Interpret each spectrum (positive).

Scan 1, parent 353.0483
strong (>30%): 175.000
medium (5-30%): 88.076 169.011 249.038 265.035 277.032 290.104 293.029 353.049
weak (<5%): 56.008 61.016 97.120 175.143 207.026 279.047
Tentative composition C13H14NaO10+. Another ion of the same compound would help confirm this. Eluted at 1.5 min.
Peak formulas, by exact mass: 169.011 = C5H6NaO5+ loss of C8H8O5; 175.000 = C7H4NaO4+ loss of C6H10O6; 207.026 = C8H8NaO5+ loss of C5H6O5; 249.038 = C10H10NaO6+ loss of C3H4O4; 265.035 = C12H9O7+ loss of CH5NaO3; 277.032 = C11H10NaO7+ loss of C2H4O3; 293.029 = C13H9O8+ loss of H5NaO2; 353.049 = C13H14NaO10+ (precursor)

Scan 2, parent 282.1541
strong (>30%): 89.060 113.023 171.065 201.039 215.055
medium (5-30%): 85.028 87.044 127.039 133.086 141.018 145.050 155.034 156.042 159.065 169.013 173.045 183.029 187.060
Tentative composition C11H24NO7+. Eluted at 1.5 min.
Peak formulas, by exact mass: 85.028 = C4H5O2+ loss of C7H19NO5; 87.044 = C4H7O2+ loss of C7H17NO5; 89.060 = C4H9O2+ loss of C7H15NO5; 113.023 = C5H5O3+ loss of C6H19NO4; 127.039 = C6H7O3+ loss of C5H17NO4; 133.086 = C6H13O3+ loss of C5H11NO4; 141.018 = C6H5O4+ loss of C5H19NO3; 145.050 = C6H9O4+ loss of C5H15NO3; 155.034 = C7H7O4+ loss of C4H17NO3; 171.065 = C8H11O4+ loss of C3H13NO3; 187.060 = C8H11O5+ loss of C3H13NO2

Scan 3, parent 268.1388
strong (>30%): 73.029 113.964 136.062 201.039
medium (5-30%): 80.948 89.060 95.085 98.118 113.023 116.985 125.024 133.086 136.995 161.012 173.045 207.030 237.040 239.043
Low-mass fragments fit 133.086 C6H13O3+, 89.060 C4H9O2+, 73.029 C3H5O2+. Possible markers: 89.060 (polyethylene glycol unit). Formula: undetermined. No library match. Eluted at 1.2 min.

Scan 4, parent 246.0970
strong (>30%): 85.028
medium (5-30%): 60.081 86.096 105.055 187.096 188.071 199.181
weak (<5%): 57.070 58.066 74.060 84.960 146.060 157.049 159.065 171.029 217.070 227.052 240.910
Tentative composition C10H16NO6+. The call may need more than this one scan. Eluted at 1.4 min.
Peak formulas, by exact mass: 58.066 = C3H8N+ loss of C7H8O6; 60.081 = C3H10N+ loss of C7H6O6; 85.028 = C4H5O2+ loss of C6H11NO4; 86.096 = C5H12N+ loss of C5H4O6; 105.055 = C4H9O3+ loss of C6H7NO3; 146.060 = C9H8NO+ loss of CH8O5; 187.096 = C9H15O4+ loss of CHNO2; 217.070 = C9H13O6+ loss of CH3N
Structure candidates for C10H17NO7 [M+H-H2O]+, most likely first: CC(=O)NC1C(O)OC(COC(C)=O)C(O)C1O: 0.21; CC(=O)N(C(C)=O)C1C(O)OC(CO)C(O)C1O: 0.08; other: 0.71

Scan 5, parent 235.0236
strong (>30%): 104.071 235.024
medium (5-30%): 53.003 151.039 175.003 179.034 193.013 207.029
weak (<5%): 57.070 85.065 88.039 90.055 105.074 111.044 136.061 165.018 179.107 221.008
Tentative composition C11H7O6+. Eluted at 1.5 min.
Peak formulas, by exact mass: 53.003 = C3HO+ loss of C8H6O5; 151.039 = C8H7O3+ loss of C3O3; 165.018 = C8H5O4+ loss of C3H2O2; 179.034 = C9H7O4+ loss of C2O2; 193.013 = C9H5O5+ loss of C2H2O; 207.029 = C10H7O5+ loss of CO; 235.024 = C11H7O6+ (precursor)

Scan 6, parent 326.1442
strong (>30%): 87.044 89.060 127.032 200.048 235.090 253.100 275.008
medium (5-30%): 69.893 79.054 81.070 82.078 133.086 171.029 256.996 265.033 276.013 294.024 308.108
Tentative composition C12H24NO9+. Another ion of the same compound would help confirm this. Eluted at 1.6 min.

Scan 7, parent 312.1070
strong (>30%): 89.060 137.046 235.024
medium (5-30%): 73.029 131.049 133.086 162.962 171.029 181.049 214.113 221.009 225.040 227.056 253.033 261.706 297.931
Tentative composition C14H18NO7+. Eluted at 1.5 min.
Peak formulas, by exact mass: 73.029 = C3H5O2+; 89.060 = C4H9O2+; 131.049 = C9H7O+ loss of C5H11NO6; 133.086 = C6H13O3+ loss of C8H5NO4; 171.029 = C7H7O5+ loss of C7H11NO2; 181.049 = C9H9O4+ loss of C5H9NO3; 225.040 = C10H9O6+ loss of C4H9NO; 227.056 = C10H11O6+ loss of C4H7NO; 235.024 = C11H7O6+ loss of C3H11NO; 253.033 = C11H9O7+ loss of C3H9N

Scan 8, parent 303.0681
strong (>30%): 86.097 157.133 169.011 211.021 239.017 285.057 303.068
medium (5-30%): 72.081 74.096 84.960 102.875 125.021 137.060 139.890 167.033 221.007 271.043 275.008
Precursor loses H2O to 285.057, CH4O to 271.043. Low-mass fragments fit 86.097 C5H12N+, 74.096 C4H12N+, 72.081 C4H10N+. Possible markers: 86.097 (leucine or isoleucine immonium). Formula: undetermined. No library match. Eluted at 1.6 min.

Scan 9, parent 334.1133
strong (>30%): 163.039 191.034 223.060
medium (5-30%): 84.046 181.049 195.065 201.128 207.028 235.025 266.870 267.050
Tentative formulas, best first: C13H20NO9+, score 0.88. If C13H20NO9+: fragments: 267.050 C12H11O7+, 235.025 C11H7O6+, 223.060 C11H11O5+, 207.028 C10H7O5+, 195.065 C10H11O4+, 191.034 C10H7O4+, 181.049 C9H9O4+, 163.039 C9H7O3+. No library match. Eluted at 1.4 min.

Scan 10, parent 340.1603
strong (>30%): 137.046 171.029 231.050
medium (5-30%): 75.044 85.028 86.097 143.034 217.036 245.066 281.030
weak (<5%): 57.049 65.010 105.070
Low-mass fragments fit 86.097 C5H12N+, 85.028 C4H5O2+, 75.044 C3H7O2+. Formula: undetermined. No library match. Eluted at 1.9 min.

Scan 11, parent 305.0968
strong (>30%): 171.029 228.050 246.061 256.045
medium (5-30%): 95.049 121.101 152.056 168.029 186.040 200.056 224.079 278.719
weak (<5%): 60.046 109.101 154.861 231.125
C11H17N2O8+; most likely C11H13NO8 as [M+NH4]+. No structure assigned. Class: Carboxylic acids and derivatives. Eluted at 1.9 min.
Peak formulas, by exact mass: 95.049 = C6H7O+; 109.101 = C8H13+ loss of C3H4N2O8; 121.101 = C9H13+ loss of C2H4N2O8; 152.056 = C4H10NO5+ loss of C7H7NO3; 168.029 = C7H6NO4+ loss of C4H11NO4; 171.029 = C7H7O5+ loss of C4H10N2O3; 186.040 = C7H8NO5+ loss of C4H9NO3; 200.056 = C8H10NO5+ loss of C3H7NO3; 228.050 = C9H10NO6+ loss of C2H7NO2; 246.061 = C9H12NO7+ loss of C2H5NO; 256.045 = C10H10NO7+ loss of CH7NO
Structure candidates for C11H13NO8 [M+NH4]+, most likely first: COC(=O)CN1C(=O)C(OC(C)=O)C(OC(C)=O)C1=O: 0.12; other: 0.88

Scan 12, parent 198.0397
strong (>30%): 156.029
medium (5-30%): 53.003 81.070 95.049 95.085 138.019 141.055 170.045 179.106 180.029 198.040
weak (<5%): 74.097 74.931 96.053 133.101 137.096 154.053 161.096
C8H8NO5+; most likely C8H7NO5 as [M+H]+. No structure assigned. Eluted at 1.6 min.
Peak formulas, by exact mass: 53.003 = C3HO+ loss of C5H7NO4; 95.049 = C6H7O+ loss of C2HNO4; 138.019 = C6H4NO3+ loss of C2H4O2; 156.029 = C6H6NO4+ loss of C2H2O; 170.045 = C7H8NO4+ loss of CO; 180.029 = C8H6NO4+ loss of H2O; 198.040 = C8H8NO5+ (precursor)
Structure candidates for C8H7NO5 [M+H]+, most likely first: 5-Nitrovanillin, COc1cc(C=O)cc([N+](=O)[O-])c1O: 0.25; Clavaldehyde, O=CC=C1OC2CC(=O)N2C1C(=O)O: 0.06; other: 0.69

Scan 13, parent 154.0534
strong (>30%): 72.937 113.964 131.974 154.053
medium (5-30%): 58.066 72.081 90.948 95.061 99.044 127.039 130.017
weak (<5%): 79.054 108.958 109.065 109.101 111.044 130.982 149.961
Low-mass fragments fit 72.081 C4H10N+, 58.066 C3H8N+. Formula: undetermined. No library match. Eluted at 1.2 min.

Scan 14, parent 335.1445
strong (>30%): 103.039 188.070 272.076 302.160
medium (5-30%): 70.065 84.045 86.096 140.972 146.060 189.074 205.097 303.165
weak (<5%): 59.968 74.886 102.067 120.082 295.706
Low-mass fragments fit 103.039 C4H7O3+, 86.096 C5H12N+, 84.045 C4H6NO+, 70.065 C4H8N+. Formula: undetermined. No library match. Eluted at 1.7 min.

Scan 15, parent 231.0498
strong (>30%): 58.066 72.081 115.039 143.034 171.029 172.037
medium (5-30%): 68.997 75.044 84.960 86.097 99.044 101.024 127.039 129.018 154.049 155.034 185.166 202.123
Tentative composition C9H11O7+. The call may need more than this one scan. Eluted at 1.2 min.
Peak formulas, by exact mass: 68.997 = C3HO2+ loss of C6H10O5; 75.044 = C3H7O2+ loss of C6H4O5; 99.044 = C5H7O2+ loss of C4H4O5; 101.024 = C4H5O3+ loss of C5H6O4; 115.039 = C5H7O3+ loss of C4H4O4; 127.039 = C6H7O3+ loss of C3H4O4; 129.018 = C5H5O4+ loss of C4H6O3; 143.034 = C6H7O4+ loss of C3H4O3; 155.034 = C7H7O4+ loss of C2H4O3; 171.029 = C7H7O5+ loss of C2H4O2; 172.037 = C7H8O5+•

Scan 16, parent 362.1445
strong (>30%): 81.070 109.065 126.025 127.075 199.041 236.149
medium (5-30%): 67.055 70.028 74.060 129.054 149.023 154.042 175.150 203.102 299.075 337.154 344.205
Tentative formulas, best first: C15H24NO9+, score 0.82. If C15H24NO9+: fragment formulas: 299.075 C13H15O8+, 149.023 C8H5O3+, 129.054 C6H9O3+, 127.075 C7H11O2+, 109.065 C7H9O+, 81.070 C6H9+, 67.055 C5H7+. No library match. Eluted at 1.2 min.

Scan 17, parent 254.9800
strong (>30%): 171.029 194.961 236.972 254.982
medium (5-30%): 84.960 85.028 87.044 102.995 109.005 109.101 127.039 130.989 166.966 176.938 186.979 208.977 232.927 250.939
Low-mass fragments fit 87.044 C4H7O2+, 85.028 C4H5O2+. Formula: undetermined. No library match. Eluted at 1.8 min.

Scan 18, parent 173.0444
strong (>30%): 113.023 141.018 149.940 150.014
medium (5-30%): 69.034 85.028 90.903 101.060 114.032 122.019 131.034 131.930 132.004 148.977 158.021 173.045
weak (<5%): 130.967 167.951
C7H9O5+; most likely C7H8O5 as [M+H]+. No structure assigned. Eluted at 1.4 min.
Peak formulas, by exact mass: 69.034 = C4H5O+ loss of C3H4O4; 85.028 = C4H5O2+ loss of C3H4O3; 101.060 = C5H9O2+ loss of C2O3; 113.023 = C5H5O3+ loss of C2H4O2; 131.034 = C5H7O4+ loss of C2H2O; 141.018 = C6H5O4+ loss of CH4O; 173.045 = C7H9O5+ (precursor)

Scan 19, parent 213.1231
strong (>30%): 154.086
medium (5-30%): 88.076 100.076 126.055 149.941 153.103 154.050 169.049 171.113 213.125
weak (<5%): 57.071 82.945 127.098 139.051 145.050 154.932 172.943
C10H17N2O3+; most likely C10H16N2O3 as [M+H]+. No structure assigned. Eluted at 1.3 min.
Peak formulas, by exact mass: 88.076 = C4H10NO+ loss of C6H7NO2; 100.076 = C5H10NO+ loss of C5H7NO2; 126.055 = C6H8NO2+ loss of C4H9NO; 153.103 = C8H13N2O+ loss of C2H4O2; 154.050 = C7H8NO3+ loss of C3H9N; 154.086 = C8H12NO2+ loss of C2H5NO; 171.113 = C8H15N2O2+ loss of C2H2O; 213.125 = C10H17N2O3+ (precursor)
Structure candidates for C10H16N2O3 [M+H]+, most likely first: CC(=O)NCCCN1C(=O)CC(C)C1=O: 0.06; CC(=O)NCC=CC(=O)N1CCOCC1 (in silico): 0.04; other: 0.90

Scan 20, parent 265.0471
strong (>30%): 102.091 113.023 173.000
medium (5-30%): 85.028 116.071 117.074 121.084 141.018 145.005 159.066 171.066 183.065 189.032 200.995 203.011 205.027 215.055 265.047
Tentative composition C10H14ClO6+. Eluted at 1.7 min.
Peak formulas, by exact mass: 85.028 = C4H5O2+ loss of C6H9ClO4; 113.023 = C5H5O3+ loss of C5H9ClO3; 141.018 = C6H5O4+ loss of C4H9ClO2; 145.005 = C6H6ClO2+ loss of C4H8O4; 159.066 = C7H11O4+ loss of C3H3ClO2; 171.066 = C8H11O4+ loss of C2H3ClO2; 173.000 = C7H6ClO3+ loss of C3H8O3; 183.065 = C9H11O4+ loss of CH3ClO2; 189.032 = C8H10ClO3+ loss of C2H4O3; 200.995 = C8H6ClO4+ loss of C2H8O2; 203.011 = C8H8ClO4+ loss of C2H6O2; 205.027 = C8H10ClO4+ loss of C2H4O2; 215.055 = C9H11O6+ loss of CH3Cl; 265.047 = C10H14ClO6+ (precursor)

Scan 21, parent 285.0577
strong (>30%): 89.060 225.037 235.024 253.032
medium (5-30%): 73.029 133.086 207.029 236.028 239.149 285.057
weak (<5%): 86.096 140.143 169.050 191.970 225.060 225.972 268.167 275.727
C10H14NaO8+; most likely C10H14O8 as [M+Na]+. No structure assigned. Eluted at 1.6 min.
Peak formulas, by exact mass: 73.029 = C3H5O2+; 89.060 = C4H9O2+ loss of C6H5NaO6; 133.086 = C6H13O3+ loss of C4HNaO5; 169.050 = C8H9O4+ loss of C2H5NaO4; 207.029 = C10H7O5+ loss of H7NaO3; 225.037 = C8H10NaO6+ loss of C2H4O2; 225.060 = C7H13O8+ loss of C3HNa; 253.032 = C9H10NaO7+ loss of CH4O; 285.057 = C10H14NaO8+ (precursor)

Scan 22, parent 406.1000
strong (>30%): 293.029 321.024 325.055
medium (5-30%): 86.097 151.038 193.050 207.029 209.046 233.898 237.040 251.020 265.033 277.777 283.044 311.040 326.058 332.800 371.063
Precursor loses H2O + NH3 to 371.063. Low-mass fragments fit 86.097 C5H12N+. Tentative formulas, best first: C14H21N3O9P+, score 0.13. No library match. Eluted at 1.4 min.

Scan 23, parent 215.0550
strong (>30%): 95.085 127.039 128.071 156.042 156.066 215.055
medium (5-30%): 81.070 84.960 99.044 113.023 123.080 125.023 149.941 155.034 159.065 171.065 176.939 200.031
C9H11O6+; most likely C9H10O6 as [M+H]+. No structure assigned. A better scan would help confirm this. Eluted at 1.8 min.
Peak formulas, by exact mass: 81.070 = C6H9+ loss of C3H2O6; 99.044 = C5H7O2+ loss of C4H4O4; 113.023 = C5H5O3+ loss of C4H6O3; 125.023 = C6H5O3+ loss of C3H6O3; 127.039 = C6H7O3+ loss of C3H4O3; 155.034 = C7H7O4+ loss of C2H4O2; 156.042 = C7H8O4+•; 159.065 = C7H11O4+ loss of C2O2; 171.065 = C8H11O4+ loss of CO2; 200.031 = C8H8O6+•; 215.055 = C9H11O6+ (precursor)

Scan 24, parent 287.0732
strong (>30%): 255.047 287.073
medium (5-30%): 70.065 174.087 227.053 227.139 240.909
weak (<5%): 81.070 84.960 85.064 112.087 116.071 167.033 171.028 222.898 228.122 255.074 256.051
C10H16NaO8+; most likely C10H16O8 as [M+Na]+. No structure assigned. Eluted at 1.8 min.
Peak formulas, by exact mass: 227.053 = C8H12NaO6+ loss of C2H4O2; 255.047 = C9H12NaO7+ loss of CH4O; 287.073 = C10H16NaO8+ (precursor)

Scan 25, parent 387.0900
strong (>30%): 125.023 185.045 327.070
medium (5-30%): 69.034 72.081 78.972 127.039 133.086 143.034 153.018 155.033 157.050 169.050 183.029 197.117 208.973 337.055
Precursor loses C2H4O2 to 327.070. Low-mass fragments fit 133.086 C6H13O3+, 127.039 C6H7O3+, 72.081 C4H10N+, 69.034 C4H5O+. Tentative formulas, best first: C16H19O11+, score 0.36. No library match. Eluted at 1.4 min.

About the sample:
Source given for the study: environmental samples
MS platform: Q Exactive
Preparation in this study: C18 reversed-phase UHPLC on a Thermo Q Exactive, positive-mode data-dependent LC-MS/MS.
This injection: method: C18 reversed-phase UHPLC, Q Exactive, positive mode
Dataset: EMP 500 Metabolomics
